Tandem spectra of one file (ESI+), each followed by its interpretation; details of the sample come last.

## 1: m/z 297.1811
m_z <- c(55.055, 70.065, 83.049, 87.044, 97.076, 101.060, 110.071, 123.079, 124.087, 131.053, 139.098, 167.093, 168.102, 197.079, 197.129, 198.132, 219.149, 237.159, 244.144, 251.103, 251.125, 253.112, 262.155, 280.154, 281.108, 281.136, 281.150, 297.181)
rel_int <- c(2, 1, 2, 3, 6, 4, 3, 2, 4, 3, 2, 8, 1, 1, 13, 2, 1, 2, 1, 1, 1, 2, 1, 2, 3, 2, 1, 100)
ann <- c("C4H7+", "C4H8N+", "C5H7O+", "C4H7O2+", "C5H9N2+", "C5H9O2+ (C10H16N2O2 lost)", NA, NA, NA, NA, NA, NA, "C9H14NO2+ (C6H11NO2 lost)", NA, "C10H17N2O2+ (C5H8O2 lost)", NA, "C13H19N2O+ (C2H6O3 lost)", "C13H21N2O2+ (C2H4O2 lost)", NA, NA, NA, NA, NA, "C15H22NO4+ (NH3 lost)", NA, NA, "C14H21N2O4+ (CH4 lost)", "precursor")
Interpretation: C15H25N2O4+; most likely C15H24N2O4 as [M+H]+. No structure assigned. Retention time: 1.7 min.

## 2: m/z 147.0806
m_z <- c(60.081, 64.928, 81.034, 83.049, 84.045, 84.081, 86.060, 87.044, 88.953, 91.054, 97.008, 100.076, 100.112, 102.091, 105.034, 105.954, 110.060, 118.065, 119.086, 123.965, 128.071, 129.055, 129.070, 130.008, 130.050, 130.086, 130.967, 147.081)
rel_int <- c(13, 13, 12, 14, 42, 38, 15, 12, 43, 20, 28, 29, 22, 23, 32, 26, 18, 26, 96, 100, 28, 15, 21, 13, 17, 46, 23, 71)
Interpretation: Losses from the precursor: H2O to 129.070, CO to 119.086, C3H6 to 105.034. Small ions: 129.070 C10H9+, 119.086 C9H11+, 118.065 C8H8N+, 100.112 C6H14N+, 91.054 C7H7+, 84.081 C5H10N+, 81.034 C5H5O+. Retention time: 1.7 min.

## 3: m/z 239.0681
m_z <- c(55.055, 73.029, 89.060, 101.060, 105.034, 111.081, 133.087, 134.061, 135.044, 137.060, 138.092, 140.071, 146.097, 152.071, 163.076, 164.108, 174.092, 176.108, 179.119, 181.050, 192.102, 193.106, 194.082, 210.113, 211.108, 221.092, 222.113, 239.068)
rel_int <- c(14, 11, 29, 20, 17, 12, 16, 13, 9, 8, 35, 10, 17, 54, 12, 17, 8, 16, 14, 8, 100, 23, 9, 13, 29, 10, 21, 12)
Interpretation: Composition C13H12NaO3+; not identified further. This ion alone may not settle the call. Some main peaks are unassigned, so the spectrum may be mixed. Retention time: 1.7 min.

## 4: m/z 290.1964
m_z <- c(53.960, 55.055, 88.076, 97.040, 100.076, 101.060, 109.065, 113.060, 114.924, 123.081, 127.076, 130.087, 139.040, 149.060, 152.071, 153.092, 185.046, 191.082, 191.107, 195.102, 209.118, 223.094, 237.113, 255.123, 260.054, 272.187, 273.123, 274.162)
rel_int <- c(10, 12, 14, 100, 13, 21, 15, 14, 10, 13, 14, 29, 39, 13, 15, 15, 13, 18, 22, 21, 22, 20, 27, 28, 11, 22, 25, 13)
ann <- c(NA, "C4H7+", "C4H10NO+", NA, "C5H10NO+ (C9H18O4 lost)", "C5H9O2+ (C9H19NO3 lost)", "C7H9O+ (C7H19NO4 lost)", "C6H9O2+ (C8H19NO3 lost)", NA, "C8H11O+ (C6H17NO4 lost)", "C7H11O2+ (C7H17NO3 lost)", "C6H12NO2+ (C8H16O3 lost)", "C7H7O3+ (C7H21NO2 lost)", "C9H9O2+ (C5H19NO3 lost)", "C8H10NO2+ (C6H18O3 lost)", "C9H13O2+ (C5H15NO3 lost)", NA, NA, "C12H15O2+ (C2H13NO3 lost)", "C11H15O3+ (C3H13NO2 lost)", "C12H17O3+ (C2H11NO2 lost)", NA, NA, NA, NA, "C14H26NO4+ (H2O lost)", NA, NA)
Interpretation: C14H28NO5+; most likely C14H27NO5 as [M+H]+. No structure assigned. Retention time: 1.7 min.

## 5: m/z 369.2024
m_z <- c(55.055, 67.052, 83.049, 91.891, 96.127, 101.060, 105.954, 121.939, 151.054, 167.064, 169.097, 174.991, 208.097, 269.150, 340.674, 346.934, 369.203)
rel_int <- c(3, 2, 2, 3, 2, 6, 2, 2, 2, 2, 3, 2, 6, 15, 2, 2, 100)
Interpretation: Small ions: 169.097 C8H13N2O2+, 101.060 C5H9O2+, 83.049 C5H7O+, 55.055 C4H7+. Formula candidates: C18H29N2O6+, score 0.47. Retention time: 1.8 min.

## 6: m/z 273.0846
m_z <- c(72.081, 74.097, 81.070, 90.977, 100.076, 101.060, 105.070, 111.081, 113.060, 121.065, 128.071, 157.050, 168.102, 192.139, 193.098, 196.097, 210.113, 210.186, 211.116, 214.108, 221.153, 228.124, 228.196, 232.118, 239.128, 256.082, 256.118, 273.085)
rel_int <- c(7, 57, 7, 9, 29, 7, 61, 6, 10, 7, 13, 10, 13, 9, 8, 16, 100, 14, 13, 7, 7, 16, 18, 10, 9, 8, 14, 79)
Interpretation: Composition C12H14N2NaO4+; not identified further. This ion alone may not settle the call. Retention time: 1.8 min.

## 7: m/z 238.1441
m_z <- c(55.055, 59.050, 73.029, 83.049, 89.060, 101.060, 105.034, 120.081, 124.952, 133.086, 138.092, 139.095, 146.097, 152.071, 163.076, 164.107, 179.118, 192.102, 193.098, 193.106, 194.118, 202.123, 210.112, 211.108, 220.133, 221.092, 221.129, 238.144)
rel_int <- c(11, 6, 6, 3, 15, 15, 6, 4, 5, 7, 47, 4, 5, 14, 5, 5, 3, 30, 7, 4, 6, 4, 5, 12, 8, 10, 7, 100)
ann <- c("C4H7+ (C9H13NO3 lost)", "C3H7O+ (C10H13NO2 lost)", "C3H5O2+ (C10H15NO lost)", "C5H7O+ (C8H13NO2 lost)", NA, "C5H9O2+ (C8H11NO lost)", "C7H5O+ (C6H15NO2 lost)", "C8H10N+ (C5H10O3 lost)", NA, NA, "C8H12NO+ (C5H8O2 lost)", NA, "C10H12N+ (C3H8O3 lost)", "C8H10NO2+ (C5H10O lost)", "C10H11O2+ (C3H9NO lost)", "C10H14NO+ (C3H6O2 lost)", NA, "C11H14NO2+ (C2H6O lost)", NA, NA, "C11H16NO2+ (C2H4O lost)", "C13H16NO+ (2 H2O lost)", "C11H16NO3+ (C2H4 lost)", NA, "C13H18NO2+ (H2O lost)", NA, NA, "precursor")
Interpretation: Ion formula probably C13H20NO3+. Retention time: 1.8 min.

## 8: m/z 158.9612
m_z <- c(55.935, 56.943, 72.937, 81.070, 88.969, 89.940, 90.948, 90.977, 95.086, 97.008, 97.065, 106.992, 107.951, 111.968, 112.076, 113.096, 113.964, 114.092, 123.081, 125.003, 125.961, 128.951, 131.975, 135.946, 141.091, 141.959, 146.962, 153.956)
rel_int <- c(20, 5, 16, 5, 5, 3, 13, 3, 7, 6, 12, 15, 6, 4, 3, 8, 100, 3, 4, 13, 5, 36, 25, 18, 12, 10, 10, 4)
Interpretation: Likely inorganic or metal-containing ion. Retention time: 1.8 min.

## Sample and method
Organism or sample type: Homo sapiens
Instrument: Q Exactive
Study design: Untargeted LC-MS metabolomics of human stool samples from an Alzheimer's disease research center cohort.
Sample metadata: material: stool
Dataset: U19 Stanford ADRC Samples
Repository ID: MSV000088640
